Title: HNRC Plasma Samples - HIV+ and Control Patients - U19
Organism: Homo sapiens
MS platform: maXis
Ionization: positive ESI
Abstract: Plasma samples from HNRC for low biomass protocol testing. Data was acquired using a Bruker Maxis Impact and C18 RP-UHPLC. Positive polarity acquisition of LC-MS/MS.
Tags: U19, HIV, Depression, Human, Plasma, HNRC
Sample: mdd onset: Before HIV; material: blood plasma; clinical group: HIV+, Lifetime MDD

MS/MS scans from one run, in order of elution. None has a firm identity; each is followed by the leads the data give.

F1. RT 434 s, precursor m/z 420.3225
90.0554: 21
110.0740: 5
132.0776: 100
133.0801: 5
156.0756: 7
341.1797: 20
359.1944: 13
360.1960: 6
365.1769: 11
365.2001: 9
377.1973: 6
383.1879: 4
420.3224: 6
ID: Fragments with one fitting formula: 90.0554 C3H8NO2+. Candidate ion formulas, none certain: C24H42N3O3+, score 0.12.

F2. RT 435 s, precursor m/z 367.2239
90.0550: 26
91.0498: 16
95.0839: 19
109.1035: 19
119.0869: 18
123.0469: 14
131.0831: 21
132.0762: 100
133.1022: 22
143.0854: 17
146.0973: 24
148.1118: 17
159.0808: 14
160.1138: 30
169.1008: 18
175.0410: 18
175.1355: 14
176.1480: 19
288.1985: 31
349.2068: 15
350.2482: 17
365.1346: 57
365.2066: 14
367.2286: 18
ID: Tentative composition C22H32NaO3+. A better scan would help confirm this. Some main peaks are unassigned, so the spectrum may be mixed.

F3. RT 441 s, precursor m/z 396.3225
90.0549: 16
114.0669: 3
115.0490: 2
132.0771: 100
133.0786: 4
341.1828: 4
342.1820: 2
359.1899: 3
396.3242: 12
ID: Fragments with one fitting formula: 90.0549 C3H8NO2+. Candidate ion formulas, none certain: C22H42N3O3+, score 0.39.

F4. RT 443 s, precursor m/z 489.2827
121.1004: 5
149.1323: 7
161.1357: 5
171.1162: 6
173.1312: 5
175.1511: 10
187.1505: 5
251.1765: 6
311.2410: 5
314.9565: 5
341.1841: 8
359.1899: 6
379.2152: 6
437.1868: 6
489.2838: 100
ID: Tentative composition C26H42NaO7+.

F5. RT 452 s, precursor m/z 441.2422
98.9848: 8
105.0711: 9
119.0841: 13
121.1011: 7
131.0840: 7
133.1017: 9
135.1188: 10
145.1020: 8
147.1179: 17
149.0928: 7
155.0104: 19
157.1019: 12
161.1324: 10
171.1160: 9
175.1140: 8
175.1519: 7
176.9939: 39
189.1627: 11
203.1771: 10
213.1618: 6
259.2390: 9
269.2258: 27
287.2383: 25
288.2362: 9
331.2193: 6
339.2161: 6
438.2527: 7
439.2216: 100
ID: Fragments with one fitting formula: 161.1324 C12H17+, 157.1019 C12H13+, 149.0928 C5H13N2O3+, 147.1179 C11H15+, 145.1020 C11H13+, 133.1017 C10H13+, 121.1011 C9H13+.

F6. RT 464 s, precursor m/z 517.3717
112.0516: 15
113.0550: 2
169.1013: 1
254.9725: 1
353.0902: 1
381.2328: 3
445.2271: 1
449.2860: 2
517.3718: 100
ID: Likely formula C26H54O8 ([M+Na]+, ion C26H54NaO8+). Likely class: Organooxygen compounds. This ion alone may not settle the call.
Peak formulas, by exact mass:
- 517.3718: precursor
- 169.1013: C13H13+

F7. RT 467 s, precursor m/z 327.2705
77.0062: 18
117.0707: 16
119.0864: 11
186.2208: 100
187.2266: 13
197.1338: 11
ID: Fragments with one fitting formula: 119.0864 C9H11+, 117.0707 C9H9+.

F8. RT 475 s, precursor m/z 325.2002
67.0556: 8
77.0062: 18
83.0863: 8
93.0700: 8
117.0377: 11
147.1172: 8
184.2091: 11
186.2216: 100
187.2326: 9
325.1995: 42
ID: Fragments with one fitting formula: 147.1172 C11H15+, 93.0700 C7H9+, 83.0863 C6H11+.

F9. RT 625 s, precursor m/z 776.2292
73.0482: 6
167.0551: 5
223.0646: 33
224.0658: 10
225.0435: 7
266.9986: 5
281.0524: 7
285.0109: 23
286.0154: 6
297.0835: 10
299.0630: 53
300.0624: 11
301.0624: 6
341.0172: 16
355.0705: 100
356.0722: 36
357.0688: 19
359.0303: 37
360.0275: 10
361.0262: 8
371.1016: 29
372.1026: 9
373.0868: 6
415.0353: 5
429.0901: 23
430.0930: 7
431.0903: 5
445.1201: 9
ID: Likely siloxane background ion.
